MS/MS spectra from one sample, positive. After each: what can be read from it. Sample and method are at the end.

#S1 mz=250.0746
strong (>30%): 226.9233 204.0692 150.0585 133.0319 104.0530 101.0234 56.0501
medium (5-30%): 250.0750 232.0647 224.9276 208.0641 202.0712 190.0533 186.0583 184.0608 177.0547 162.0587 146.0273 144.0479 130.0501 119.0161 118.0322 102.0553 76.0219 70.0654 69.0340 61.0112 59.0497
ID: [M+H]+ of C9H15NO5S; best candidate, uncertain: N-succinyl methionine, CSCCC(NC(=O)CCC(=O)O)C(=O)O. Estimated probability 0.70. Retention 1.3 min.
Candidates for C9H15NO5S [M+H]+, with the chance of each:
  N-succinyl methionine, CSCCC(NC(=O)CCC(=O)O)C(=O)O 70%
  other 30%
Peaks:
  250.0750 precursor
  232.0647 C9H14NO4S+ loss of H2O
  208.0641 C7H14NO4S+ loss of C2H2O
  204.0692 C8H14NO3S+ loss of CH2O2
  202.0712 C8H12NO5+ loss of CH4S
  190.0533 C7H12NO3S+ loss of C2H4O2
  186.0583 C8H12NO2S+ loss of CH2O2 + H2O
  184.0608 C8H10NO4+ loss of CH6OS
  162.0587 C6H12NO2S+ loss of C3H4O3
  150.0585 C5H12NO2S+
  146.0273 C5H8NO2S+
  144.0479 C6H10NOS+
  133.0319 C5H9O2S+
  130.0501 C5H8NO3+
  119.0161 C4H7O2S+
  118.0322 C4H8NOS+
  104.0530 C4H10NS+
  102.0553 C4H8NO2+
  101.0234 C4H5O3+
  76.0219 C2H6NS+
  70.0654 C4H8N+
  69.0340 C4H5O+
  61.0112 C2H5S+
  59.0497 C3H7O+
  56.0501 C3H6N+

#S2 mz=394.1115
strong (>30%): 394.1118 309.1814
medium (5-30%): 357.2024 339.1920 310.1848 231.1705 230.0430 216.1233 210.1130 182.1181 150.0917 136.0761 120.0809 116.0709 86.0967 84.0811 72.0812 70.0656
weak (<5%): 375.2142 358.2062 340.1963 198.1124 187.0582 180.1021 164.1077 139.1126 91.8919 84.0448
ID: By mass alone: 164.1077 C10H14NO+, 150.0917 C9H12NO+, 136.0761 C8H10NO+, 120.0809 C8H10N+, 116.0709 C5H10NO2+, 86.0967 C5H12N+, 84.0811 C5H10N+, 84.0448 C4H6NO+, 72.0812 C4H10N+, 70.0656 C4H8N+. Possible markers: 120.0809 (phenylalanine immonium), 86.0967 (leucine or isoleucine immonium). No formula scored well. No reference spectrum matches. Retention 1.2 min.

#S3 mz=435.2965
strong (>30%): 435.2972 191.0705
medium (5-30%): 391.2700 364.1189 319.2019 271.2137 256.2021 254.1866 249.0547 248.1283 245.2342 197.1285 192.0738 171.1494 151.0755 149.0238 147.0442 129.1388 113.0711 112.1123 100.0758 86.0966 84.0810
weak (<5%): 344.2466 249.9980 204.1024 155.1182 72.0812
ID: By mass alone: 171.1494 C9H19N2O+, 151.0755 C9H11O2+, 129.1388 C7H17N2+, 113.0711 C5H9N2O+, 112.1123 C7H14N+, 100.0758 C5H10NO+, 86.0966 C5H12N+, 84.0810 C5H10N+. Candidate ion formulas, none certain: C23H39N4O4+ (score 0.11, explains 88%). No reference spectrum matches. Retention 1.2 min.

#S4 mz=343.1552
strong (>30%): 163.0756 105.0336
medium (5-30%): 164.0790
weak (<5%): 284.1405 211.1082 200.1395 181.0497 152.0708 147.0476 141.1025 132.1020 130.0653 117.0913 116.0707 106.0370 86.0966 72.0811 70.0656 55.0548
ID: [M+H]+ of C20H22O5; best candidate, uncertain: Di(propylene glycol) dibenzoate, CC(COCC(C)OC(=O)c1ccccc1)OC(=O)c1ccccc1. Estimated probability 0.60. Retention 1.1 min.
Candidates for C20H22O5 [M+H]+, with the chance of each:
  Di(propylene glycol) dibenzoate, CC(COCC(C)OC(=O)c1ccccc1)OC(=O)c1ccccc1 60%
  2-(2-benzoyloxypropoxy)propyl benzoate, CC(COC(=O)c1ccccc1)OCC(C)OC(=O)c1ccccc1 11%
  3-(3-benzoyloxypropoxy)propyl benzoate, O=C(OCCCOCCCOC(=O)c1ccccc1)c1ccccc1 10%
  2-(1-benzoyloxypropan-2-yloxy)propyl benzoate, CC(COC(=O)c1ccccc1)OC(C)COC(=O)c1ccccc1 9%
  other 10%
Peaks:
  163.0756 C10H11O2+
  105.0336 C7H5O+

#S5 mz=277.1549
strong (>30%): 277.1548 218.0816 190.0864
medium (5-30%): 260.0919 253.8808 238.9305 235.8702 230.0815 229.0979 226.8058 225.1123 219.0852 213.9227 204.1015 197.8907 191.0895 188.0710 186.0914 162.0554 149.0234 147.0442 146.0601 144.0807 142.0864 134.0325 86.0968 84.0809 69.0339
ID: Best ion formula, uncertain: C15H21N2O3+. Estimated probability 0.59. Retention 1.4 min.
Peaks:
  277.1548 precursor
  229.0979 C13H13N2O2+ loss of C2H8O
  218.0816 C12H12NO3+ loss of C3H9N
  204.1015 C12H14NO2+ loss of C3H7NO
  190.0864 C11H12NO2+ loss of C4H9NO
  188.0710 C11H10NO2+ loss of C4H11NO
  186.0914 C12H12NO+ loss of C3H9NO2
  162.0554 C9H8NO2+
  149.0234 C8H5O3+
  147.0442 C9H7O2+
  146.0601 C9H8NO+
  144.0807 C10H10N+
  142.0864 C7H12NO2+
  86.0968 C5H12N+
  84.0809 C5H10N+
  69.0339 C4H5O+

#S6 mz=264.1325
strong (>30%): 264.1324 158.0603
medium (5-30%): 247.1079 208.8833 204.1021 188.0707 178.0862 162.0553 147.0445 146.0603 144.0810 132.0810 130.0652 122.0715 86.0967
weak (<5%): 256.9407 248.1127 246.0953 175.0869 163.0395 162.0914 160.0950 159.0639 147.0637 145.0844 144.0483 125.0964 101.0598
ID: Ion C11H19N3NaO3+, likely [M+Na]+ of C11H19N3O3; structure open. Another ion of the same compound would help confirm this. Estimated probability 0.76. Retention 1.2 min.
Peaks:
  264.1324 precursor
  178.0862 C10H12NO2+ loss of CH7N2NaO
  175.0869 C10H11N2O+ loss of CH8NNaO2
  162.0914 C10H12NO+
  162.0553 C9H8NO2+
  158.0603 C10H8NO+
  147.0445 C9H7O2+
  146.0603 C9H8NO+
  144.0810 C10H10N+
  132.0810 C9H10N+
  130.0652 C9H8N+
  125.0964 C8H13O+
  122.0715 C6H8N3+
  86.0967 C5H12N+

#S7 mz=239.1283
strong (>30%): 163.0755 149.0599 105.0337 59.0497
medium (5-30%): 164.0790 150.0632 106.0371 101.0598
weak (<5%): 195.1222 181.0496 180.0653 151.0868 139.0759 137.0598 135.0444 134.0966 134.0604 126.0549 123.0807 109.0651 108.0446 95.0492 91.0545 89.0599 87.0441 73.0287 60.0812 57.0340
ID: Ion C13H19O4+, likely [M+H]+ of C13H18O4; structure open. Estimated probability 0.70. Retention 1.3 min.
Peaks:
  163.0755 C10H11O2+ loss of C3H8O2
  149.0599 C9H9O2+ loss of C4H10O2
  105.0337 C7H5O+
  101.0598 C5H9O2+
  91.0545 C7H7+
  89.0599 C4H9O2+
  59.0497 C3H7O+

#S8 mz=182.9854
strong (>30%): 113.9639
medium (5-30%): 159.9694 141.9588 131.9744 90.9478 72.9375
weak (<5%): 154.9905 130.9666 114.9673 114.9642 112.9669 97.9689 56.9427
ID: Likely inorganic or metal-containing ion. Estimated probability 0.80. Retention 1.3 min.

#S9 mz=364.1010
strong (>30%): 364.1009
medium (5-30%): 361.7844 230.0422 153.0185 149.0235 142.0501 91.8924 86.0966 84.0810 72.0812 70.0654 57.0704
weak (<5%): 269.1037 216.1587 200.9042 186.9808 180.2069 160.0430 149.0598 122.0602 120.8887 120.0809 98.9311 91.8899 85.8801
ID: By mass alone: 142.0501 C6H8NO3+, 122.0602 C7H8NO+, 120.0809 C8H10N+, 86.0966 C5H12N+, 84.0810 C5H10N+, 72.0812 C4H10N+, 70.0654 C4H8N+, 57.0704 C4H9+. Possible markers: 120.0809 (phenylalanine immonium), 86.0966 (leucine or isoleucine immonium), 84.0810 (lysine or pipecolate immonium). Candidate ion formulas, none certain: C15H19NNaO8+ (score 0.15, explains 67%). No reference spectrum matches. Retention 1.2 min.

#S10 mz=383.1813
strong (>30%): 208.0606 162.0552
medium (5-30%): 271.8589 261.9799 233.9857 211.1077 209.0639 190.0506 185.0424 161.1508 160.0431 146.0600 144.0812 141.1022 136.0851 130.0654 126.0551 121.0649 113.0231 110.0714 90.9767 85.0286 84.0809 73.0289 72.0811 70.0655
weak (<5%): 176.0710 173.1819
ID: By mass alone: 144.0812 C10H10N+, 141.1022 C7H13N2O+, 130.0654 C9H8N+, 126.0551 C6H8NO2+, 121.0649 C8H9O+, 113.0231 C5H5O3+, 110.0714 C5H8N3+, 85.0286 C4H5O2+, 84.0809 C5H10N+, 73.0289 C3H5O2+, 72.0811 C4H10N+, 70.0655 C4H8N+. Candidate ion formulas, none certain: C18H27N2O7+ (score 0.16, explains 72%). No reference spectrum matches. Retention 1.3 min.

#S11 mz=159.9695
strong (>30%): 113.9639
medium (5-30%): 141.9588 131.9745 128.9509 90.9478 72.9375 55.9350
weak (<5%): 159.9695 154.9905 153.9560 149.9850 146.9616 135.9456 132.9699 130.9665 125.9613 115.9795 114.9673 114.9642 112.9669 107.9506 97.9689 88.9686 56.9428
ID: Likely inorganic or metal-containing ion. Estimated probability 0.80. Retention 1.2 min.

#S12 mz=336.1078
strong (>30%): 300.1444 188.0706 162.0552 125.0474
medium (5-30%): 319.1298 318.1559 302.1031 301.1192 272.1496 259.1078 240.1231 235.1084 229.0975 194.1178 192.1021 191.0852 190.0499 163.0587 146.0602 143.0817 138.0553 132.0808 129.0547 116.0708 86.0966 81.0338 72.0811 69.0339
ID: Best ion formula, uncertain: C16H18NO7+. Estimated probability 0.55. Retention 1.2 min.
Peaks:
  192.1021 C11H14NO2+
  191.0852 C15H11+
  190.0499 C10H8NO3+
  188.0706 C11H10NO2+
  162.0552 C9H8NO2+
  146.0602 C9H8NO+
  138.0553 C7H8NO2+
  132.0808 C9H10N+
  129.0547 C6H9O3+
  125.0474 C6H7NO2+•
  116.0708 C5H10NO2+
  86.0966 C5H12N+
  81.0338 C5H5O+
  72.0811 C4H10N+
  69.0339 C4H5O+

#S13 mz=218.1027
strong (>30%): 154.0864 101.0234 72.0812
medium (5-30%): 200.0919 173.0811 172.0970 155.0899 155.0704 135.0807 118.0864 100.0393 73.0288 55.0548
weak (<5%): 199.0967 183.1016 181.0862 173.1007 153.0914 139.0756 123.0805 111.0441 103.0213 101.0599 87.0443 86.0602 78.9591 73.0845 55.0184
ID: [M+H]+ of C9H15NO5, probably 2-(3-carboxypropanoylamino)-3-methylbutanoic acid, CC(C)C(NC(=O)CCC(=O)O)C(=O)O. Likely class: Carboxylic acids and derivatives. Estimated probability 0.70. Retention 1.3 min.
Candidates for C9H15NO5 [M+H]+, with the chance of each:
  2-(3-carboxypropanoylamino)-3-methylbutanoic acid, CC(C)C(NC(=O)CCC(=O)O)C(=O)O 70%
  other 30%
Peaks:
  200.0919 C9H14NO4+ loss of H2O
  173.0811 C8H13O4+ loss of CH3NO
  172.0970 C8H14NO3+ loss of CH2O2
  155.0704 C8H11O3+ loss of CH5NO2
  154.0864 C8H12NO2+ loss of CH2O2 + H2O
  118.0864 C5H12NO2+ (piece *NC(C(=O)O)C(C)C)
  111.0441 C6H7O2+
  101.0234 C4H5O3+ (piece *C(=O)CCC(=O)O)
  100.0393 C4H6NO2+
  73.0288 C3H5O2+
  72.0812 C4H10N+ valine immonium
  55.0548 C4H7+

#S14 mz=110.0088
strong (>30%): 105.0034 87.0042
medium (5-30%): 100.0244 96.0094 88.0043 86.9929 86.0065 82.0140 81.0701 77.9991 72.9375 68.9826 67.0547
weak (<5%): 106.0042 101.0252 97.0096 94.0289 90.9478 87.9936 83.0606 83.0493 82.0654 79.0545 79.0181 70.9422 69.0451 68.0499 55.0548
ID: Probably not a sample metabolite as such: magnesium adduct ion, MgC3H4NO2+. Estimated probability 0.94. Retention 1.3 min.

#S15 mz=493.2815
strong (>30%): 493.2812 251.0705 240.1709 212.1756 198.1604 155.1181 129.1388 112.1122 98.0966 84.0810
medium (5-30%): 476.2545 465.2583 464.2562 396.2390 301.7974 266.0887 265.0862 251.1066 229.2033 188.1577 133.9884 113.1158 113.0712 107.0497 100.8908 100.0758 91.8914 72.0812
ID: Tentatively O=C1C2c3cc(ccc3OC2c2ccc(O)cc2)C2CC(O)=NCCCN1CCCCNCCCN2 or a related isomer (C28H36N4O4, [M+H]+). Estimated probability 0.52. Retention 1.4 min.
Candidates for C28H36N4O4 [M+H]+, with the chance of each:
  O=C1C2c3cc(ccc3OC2c2ccc(O)cc2)C2CC(O)=NCCCN1CCCCNCCCN2 42%
  O=C1CC2NCCCNCCCCN(CCCN1)C(=O)C1c3c(cccc32)OC1c1ccc(O)cc1 13%
  O=C1CC2NCCCNCCCCN(CCCN1)C(=O)C=Cc1ccc(O)c(c1)Oc1ccc2cc1 6%
  other 39%
Peaks:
  493.2812 precursor
  476.2545 C28H34N3O4+ loss of NH3
  464.2562 C27H34N3O4+ loss of CH3N
  265.0862 C17H13O3+
  251.1066 C17H15O2+
  251.0705 C16H11O3+
  240.1709 C12H22N3O2+
  229.2033 C11H25N4O+
  212.1756 C11H22N3O+
  198.1604 C10H20N3O+
  155.1181 C8H15N2O+
  129.1388 C7H17N2+
  113.0712 C5H9N2O+
  112.1122 C7H14N+
  107.0497 C7H7O+
  100.0758 C5H10NO+
  98.0966 C6H12N+
  84.0810 C5H10N+
  72.0812 C4H10N+

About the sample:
Sample origin: Mus musculus
Acquired on: Q Exactive
Study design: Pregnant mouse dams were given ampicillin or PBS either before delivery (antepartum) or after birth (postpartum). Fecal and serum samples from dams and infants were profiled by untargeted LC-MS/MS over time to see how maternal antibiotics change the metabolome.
Method: C18 positive mode DDA Q Exactive
Material: feces
Project: Maternal Infant Mouse Antibiotics
MassIVE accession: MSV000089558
